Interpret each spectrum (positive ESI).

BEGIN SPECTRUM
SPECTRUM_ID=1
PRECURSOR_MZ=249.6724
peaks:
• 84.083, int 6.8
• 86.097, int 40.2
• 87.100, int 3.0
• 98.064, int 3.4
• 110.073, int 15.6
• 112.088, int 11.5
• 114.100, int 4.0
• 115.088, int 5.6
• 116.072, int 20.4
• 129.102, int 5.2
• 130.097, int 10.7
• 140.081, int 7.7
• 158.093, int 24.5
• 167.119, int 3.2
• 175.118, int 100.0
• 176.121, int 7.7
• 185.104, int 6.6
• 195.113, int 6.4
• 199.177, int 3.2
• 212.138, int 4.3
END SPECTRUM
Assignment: Formula: undetermined. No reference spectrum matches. Observed at 2.6 min.

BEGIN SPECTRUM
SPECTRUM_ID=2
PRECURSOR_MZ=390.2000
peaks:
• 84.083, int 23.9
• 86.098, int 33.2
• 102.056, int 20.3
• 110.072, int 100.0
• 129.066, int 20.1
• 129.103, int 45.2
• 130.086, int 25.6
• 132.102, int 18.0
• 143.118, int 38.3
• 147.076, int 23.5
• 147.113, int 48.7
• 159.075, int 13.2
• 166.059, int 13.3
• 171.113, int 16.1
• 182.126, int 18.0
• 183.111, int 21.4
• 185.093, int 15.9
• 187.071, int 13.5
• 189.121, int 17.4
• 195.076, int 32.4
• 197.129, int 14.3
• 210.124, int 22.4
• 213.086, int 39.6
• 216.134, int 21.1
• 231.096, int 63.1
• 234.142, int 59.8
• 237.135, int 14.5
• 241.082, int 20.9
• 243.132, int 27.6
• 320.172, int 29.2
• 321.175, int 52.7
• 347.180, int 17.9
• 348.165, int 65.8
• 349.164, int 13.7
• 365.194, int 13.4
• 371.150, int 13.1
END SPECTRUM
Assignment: Small ions: 147.076 C5H11N2O3+, 143.118 C7H15N2O+, 132.102 C6H14NO2+, 129.103 C6H13N2O+. Formula: undetermined. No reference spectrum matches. Observed at 2.6 min.

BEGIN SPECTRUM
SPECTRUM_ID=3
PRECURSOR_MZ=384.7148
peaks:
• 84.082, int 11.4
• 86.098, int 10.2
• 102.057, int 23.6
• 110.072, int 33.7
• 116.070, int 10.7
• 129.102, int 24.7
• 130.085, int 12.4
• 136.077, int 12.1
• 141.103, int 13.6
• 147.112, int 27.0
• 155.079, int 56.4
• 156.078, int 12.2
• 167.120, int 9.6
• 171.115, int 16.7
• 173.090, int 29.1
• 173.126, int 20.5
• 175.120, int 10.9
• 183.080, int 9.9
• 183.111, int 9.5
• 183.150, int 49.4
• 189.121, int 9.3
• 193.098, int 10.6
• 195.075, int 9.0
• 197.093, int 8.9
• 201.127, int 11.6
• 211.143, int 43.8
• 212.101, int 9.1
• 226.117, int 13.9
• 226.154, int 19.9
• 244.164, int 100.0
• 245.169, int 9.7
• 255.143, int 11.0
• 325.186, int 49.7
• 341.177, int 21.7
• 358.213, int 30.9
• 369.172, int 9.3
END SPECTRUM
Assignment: Small ions: 147.112 C6H15N2O2+, 141.103 C7H13N2O+, 116.070 C5H10NO2+. Formula: undetermined. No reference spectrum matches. Observed at 2.6 min.

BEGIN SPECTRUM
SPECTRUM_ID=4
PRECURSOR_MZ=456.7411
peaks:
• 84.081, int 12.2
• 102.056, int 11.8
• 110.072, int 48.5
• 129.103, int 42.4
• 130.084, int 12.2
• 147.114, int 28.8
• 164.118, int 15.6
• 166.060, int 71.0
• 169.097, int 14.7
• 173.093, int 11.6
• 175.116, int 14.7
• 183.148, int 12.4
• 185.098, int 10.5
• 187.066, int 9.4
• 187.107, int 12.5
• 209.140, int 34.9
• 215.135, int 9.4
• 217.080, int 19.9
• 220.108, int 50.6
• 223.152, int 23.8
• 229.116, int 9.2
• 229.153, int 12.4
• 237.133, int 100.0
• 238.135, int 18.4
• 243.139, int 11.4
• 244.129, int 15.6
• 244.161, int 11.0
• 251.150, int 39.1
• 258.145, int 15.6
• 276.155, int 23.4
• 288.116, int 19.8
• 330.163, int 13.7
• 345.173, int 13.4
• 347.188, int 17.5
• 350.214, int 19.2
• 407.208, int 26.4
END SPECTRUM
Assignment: Small ions: 129.103 C6H13N2O+, 102.056 C4H8NO2+, 84.081 C5H10N+. Formula: undetermined. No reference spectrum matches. Observed at 2.6 min.

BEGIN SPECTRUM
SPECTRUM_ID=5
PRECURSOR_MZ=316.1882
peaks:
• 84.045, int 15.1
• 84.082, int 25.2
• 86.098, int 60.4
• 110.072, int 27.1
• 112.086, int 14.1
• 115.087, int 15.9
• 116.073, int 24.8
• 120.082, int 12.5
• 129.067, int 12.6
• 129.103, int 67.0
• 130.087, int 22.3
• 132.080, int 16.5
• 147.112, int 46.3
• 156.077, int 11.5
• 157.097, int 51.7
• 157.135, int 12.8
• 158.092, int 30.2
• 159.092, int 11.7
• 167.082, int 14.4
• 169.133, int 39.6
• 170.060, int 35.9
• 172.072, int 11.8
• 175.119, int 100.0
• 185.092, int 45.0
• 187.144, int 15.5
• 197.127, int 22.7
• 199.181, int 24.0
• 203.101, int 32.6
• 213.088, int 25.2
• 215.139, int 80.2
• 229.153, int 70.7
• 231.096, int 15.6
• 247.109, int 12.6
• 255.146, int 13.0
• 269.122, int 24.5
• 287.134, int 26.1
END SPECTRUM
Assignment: Small ions: 158.092 C6H12N3O2+, 130.087 C6H12NO2+, 129.103 C6H13N2O+, 115.087 C5H11N2O+, 84.045 C4H6NO+. Formula: undetermined. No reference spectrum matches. Observed at 2.6 min.

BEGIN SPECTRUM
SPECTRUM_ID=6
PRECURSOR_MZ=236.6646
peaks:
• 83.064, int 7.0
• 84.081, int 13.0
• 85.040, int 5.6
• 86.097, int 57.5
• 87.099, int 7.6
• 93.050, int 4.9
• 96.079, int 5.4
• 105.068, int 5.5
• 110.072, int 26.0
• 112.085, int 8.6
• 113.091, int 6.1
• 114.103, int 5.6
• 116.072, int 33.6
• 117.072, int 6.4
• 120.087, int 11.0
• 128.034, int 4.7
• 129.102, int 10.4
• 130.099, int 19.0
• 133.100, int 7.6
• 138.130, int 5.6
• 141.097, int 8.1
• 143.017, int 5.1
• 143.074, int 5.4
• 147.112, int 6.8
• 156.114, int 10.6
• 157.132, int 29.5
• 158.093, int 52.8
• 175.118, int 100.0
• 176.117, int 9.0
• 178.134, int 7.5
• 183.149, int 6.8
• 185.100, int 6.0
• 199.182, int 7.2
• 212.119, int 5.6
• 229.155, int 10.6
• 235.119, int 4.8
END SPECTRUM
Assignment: Formula: undetermined. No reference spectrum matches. Observed at 2.6 min.

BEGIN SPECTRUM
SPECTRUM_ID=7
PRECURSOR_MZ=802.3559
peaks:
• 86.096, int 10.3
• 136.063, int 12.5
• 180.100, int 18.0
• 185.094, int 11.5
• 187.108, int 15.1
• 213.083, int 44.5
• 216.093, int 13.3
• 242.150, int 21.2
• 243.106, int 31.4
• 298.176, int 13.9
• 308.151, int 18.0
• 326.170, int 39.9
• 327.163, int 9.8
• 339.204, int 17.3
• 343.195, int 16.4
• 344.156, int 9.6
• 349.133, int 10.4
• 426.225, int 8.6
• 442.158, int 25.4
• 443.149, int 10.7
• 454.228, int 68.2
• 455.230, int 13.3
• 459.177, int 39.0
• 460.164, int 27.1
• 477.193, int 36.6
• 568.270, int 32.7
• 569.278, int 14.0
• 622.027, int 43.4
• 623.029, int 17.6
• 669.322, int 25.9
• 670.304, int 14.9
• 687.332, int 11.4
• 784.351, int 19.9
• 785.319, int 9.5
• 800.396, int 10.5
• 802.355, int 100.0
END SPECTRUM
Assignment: Neutral losses: H2O to 784.351. Small ions: 86.096 C5H12N+. Formula: undetermined. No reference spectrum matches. Observed at 2.6 min.

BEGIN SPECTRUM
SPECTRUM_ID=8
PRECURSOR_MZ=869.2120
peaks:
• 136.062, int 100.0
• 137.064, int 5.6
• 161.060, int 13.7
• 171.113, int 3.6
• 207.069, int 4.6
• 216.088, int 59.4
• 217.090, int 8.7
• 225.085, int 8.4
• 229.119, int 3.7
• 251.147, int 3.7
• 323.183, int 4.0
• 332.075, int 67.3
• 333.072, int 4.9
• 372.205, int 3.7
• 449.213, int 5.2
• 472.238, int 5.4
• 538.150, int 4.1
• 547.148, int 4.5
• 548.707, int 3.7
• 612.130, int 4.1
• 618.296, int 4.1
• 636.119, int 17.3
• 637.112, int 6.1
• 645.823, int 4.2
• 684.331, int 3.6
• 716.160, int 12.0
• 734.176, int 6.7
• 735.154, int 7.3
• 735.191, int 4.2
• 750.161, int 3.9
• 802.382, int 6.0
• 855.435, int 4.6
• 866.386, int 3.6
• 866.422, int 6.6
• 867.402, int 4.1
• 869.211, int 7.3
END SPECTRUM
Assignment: Ion formula probably C30H39N12O15P2+. Likely class: Pyrimidine nucleotides. Estimated probability 0.69. Observed at 2.6 min.
Ranked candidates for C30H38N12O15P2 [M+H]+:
- 0.15 Cc1cn(C2CC(OP(=O)(O)OCC3OC(n4cnc5c(N)ncnc54)CC3OP(=O)(O)OCC3OC(n4cnc5c(N)ncnc54)CC3O)C(CO)O2)c(=O)[nH]c1=O
- 0.13 Cc1cn(C2CC(OP(=O)(O)OCC3OC(n4cnc5cnc(N)nc54)CC3OP(=O)(O)OCC3OC(n4cnc5c(N)ncnc54)CC3O)C(CO)O2)c(=O)[nH]c1=O
- 0.12 Cc1cn(C2CC(O)C(COP(=O)(O)OC3CC(n4cnc5c(N)ncnc54)OC3COP(=O)(O)OC3CC(n4cnc5c(N)ncnc54)OC3CO)O2)c(=O)[nH]c1=O
- 0.05 Cc1cn(C2CC(O)C(COP(=O)(O)OC3CC(n4cnc5c(=O)[nH]c(N)nc54)OC3COP(=O)(O)OC3CC(n4cnc5c(N)ncnc54)OC3C)O2)c(=O)[nH]c1=O
- 0.55 other

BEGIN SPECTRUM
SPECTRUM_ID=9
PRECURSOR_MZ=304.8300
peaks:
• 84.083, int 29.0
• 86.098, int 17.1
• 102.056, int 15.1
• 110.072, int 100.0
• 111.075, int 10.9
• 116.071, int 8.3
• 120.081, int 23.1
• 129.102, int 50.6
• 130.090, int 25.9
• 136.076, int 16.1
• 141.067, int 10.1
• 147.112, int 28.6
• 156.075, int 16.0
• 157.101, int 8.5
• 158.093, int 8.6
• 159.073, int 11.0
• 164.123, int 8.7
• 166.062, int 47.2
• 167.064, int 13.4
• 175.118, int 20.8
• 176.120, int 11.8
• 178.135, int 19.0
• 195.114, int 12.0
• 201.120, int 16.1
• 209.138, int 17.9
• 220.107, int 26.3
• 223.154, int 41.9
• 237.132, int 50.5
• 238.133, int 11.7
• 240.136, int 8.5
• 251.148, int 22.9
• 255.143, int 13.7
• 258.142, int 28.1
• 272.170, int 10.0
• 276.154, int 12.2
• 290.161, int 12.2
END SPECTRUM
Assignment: Formula: undetermined. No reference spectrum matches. Observed at 2.6 min.

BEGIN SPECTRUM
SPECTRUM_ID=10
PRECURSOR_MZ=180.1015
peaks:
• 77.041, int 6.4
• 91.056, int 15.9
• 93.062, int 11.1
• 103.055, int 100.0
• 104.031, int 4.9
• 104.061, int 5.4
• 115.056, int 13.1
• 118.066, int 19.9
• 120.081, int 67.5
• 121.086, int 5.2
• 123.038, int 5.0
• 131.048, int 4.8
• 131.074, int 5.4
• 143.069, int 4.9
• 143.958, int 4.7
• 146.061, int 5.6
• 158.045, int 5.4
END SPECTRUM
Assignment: Neutral losses: C2H4O2 to 120.081. Ion formula probably C10H14NO2+. May be an in-source fragment. Estimated probability 0.56. Observed at 2.6 min.

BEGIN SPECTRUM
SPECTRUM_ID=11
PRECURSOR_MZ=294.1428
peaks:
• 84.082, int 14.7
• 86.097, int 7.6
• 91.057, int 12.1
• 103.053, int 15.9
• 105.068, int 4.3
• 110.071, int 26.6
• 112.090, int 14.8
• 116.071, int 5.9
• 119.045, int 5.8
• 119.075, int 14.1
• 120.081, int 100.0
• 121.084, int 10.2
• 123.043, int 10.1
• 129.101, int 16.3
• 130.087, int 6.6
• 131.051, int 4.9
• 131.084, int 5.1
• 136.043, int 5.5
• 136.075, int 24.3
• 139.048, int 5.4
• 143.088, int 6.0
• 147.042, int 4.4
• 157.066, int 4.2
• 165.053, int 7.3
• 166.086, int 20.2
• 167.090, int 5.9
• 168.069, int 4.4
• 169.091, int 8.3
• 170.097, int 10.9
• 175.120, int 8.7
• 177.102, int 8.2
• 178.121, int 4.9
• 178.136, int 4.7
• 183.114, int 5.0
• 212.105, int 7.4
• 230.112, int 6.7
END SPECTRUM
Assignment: Likely formula C14H19N3O4 ([M+H]+, ion C14H20N3O4+). A better scan would help confirm this. Estimated probability 0.90. Observed at 2.6 min.

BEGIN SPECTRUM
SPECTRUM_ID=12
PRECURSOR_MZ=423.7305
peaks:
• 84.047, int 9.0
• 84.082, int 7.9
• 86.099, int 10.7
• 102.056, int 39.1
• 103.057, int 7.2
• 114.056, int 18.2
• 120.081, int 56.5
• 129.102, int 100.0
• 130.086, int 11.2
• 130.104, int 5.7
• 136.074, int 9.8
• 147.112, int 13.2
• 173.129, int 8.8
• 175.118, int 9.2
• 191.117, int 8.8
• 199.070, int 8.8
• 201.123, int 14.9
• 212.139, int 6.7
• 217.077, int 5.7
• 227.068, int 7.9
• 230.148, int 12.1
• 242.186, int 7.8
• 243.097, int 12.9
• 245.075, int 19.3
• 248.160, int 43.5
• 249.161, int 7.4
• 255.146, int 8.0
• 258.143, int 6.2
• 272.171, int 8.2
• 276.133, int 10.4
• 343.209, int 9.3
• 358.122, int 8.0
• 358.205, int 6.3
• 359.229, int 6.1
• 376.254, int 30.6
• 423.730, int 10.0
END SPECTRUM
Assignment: Small ions: 147.112 C6H15N2O2+, 120.081 C8H10N+, 114.056 C5H8NO2+, 84.082 C5H10N+. Formula: undetermined. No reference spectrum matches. Observed at 2.6 min.

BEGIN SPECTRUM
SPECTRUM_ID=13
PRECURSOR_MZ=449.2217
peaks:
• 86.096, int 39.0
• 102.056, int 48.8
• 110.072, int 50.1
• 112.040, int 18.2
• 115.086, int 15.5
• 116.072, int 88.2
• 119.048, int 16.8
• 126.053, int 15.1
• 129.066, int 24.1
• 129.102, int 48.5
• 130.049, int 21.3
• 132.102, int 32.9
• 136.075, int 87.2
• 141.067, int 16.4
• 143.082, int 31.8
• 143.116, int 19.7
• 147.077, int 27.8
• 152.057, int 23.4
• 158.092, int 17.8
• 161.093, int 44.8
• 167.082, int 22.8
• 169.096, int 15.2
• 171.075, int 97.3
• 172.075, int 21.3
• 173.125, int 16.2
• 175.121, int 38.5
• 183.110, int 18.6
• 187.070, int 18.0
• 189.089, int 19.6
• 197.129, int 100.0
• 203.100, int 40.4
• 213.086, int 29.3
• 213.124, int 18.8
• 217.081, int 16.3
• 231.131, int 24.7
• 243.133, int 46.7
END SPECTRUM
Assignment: Ion formula probably C18H33N4O9+. Estimated probability 0.51. Observed at 2.6 min.

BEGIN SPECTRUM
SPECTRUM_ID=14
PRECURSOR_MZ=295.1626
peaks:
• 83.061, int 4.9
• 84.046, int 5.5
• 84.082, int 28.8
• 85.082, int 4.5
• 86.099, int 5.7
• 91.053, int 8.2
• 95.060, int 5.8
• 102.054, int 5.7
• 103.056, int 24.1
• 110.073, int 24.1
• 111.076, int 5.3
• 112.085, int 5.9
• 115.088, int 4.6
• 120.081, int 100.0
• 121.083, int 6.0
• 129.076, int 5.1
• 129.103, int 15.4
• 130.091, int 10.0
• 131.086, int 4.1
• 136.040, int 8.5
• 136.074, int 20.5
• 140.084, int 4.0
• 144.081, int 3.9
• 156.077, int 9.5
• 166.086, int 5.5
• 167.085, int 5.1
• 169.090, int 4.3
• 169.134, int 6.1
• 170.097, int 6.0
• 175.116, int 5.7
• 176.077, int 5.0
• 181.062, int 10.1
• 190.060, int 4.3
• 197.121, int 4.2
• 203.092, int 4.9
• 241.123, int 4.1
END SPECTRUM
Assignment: Ion formula probably C15H23N2O4+. Estimated probability 0.59. Observed at 2.6 min.

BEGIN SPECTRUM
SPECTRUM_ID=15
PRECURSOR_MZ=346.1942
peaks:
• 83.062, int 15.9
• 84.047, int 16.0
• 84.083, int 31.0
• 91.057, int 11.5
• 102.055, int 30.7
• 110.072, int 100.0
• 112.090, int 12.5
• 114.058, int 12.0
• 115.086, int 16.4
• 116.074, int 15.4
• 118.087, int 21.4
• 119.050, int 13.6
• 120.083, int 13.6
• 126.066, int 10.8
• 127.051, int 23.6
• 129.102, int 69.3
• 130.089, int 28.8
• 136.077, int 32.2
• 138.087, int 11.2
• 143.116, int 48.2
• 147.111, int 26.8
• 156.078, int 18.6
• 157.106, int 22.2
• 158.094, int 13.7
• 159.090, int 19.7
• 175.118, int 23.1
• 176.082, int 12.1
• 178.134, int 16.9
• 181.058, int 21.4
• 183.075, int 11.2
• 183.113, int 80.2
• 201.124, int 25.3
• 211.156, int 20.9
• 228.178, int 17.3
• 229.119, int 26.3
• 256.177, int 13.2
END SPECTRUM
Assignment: Neutral losses: C8H13NO5 to 143.116. Likely formula C15H27N3O6 ([M+H]+, ion C15H28N3O6+). A better scan would help confirm this. Estimated probability 0.84. Observed at 2.6 min.
Ranked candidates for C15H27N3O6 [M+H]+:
- 0.30 Glu-Val-Val, CC(C)C(NC(=O)C(NC(=O)C(N)CCC(=O)O)C(C)C)C(=O)O
- 0.70 other

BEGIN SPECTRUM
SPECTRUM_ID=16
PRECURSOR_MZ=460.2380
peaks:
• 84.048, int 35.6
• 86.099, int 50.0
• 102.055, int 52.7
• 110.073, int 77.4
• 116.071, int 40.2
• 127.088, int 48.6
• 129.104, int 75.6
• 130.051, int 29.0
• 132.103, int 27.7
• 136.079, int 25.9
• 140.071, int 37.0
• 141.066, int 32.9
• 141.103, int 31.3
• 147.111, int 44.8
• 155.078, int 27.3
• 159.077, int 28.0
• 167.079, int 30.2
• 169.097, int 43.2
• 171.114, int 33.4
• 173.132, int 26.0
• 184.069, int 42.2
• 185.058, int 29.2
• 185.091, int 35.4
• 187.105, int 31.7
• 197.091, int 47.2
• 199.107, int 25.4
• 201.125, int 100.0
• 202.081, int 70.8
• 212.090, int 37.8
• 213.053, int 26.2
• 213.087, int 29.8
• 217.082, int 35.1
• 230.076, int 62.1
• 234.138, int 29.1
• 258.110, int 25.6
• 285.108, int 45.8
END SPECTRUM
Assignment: Likely formula C19H33N5O8 ([M+H]+, ion C19H34N5O8+). A better scan would help confirm this. Estimated probability 0.70. Observed at 2.6 min.
Ranked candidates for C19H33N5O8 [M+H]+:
- 0.14 CC(C)CC(NC(=O)C(CC(=O)O)NC(=O)C(CC(N)=O)NC(=O)C(N)C(C)C)C(=O)O
- 0.03 CCC(C)C(NC(=O)C(CC(=O)O)NC(=O)C(CC(N)=O)NC(=O)C(N)C(C)C)C(=O)O (in silico)
- 0.83 other

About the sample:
Species: Mus musculus
Mass spectrometer: maXis 4G
Extract: methanol-water (7:3)
Treatment: glycocholic acid gavage
Material: jejunum
Dataset: Bile acids gavage experiment
Accession: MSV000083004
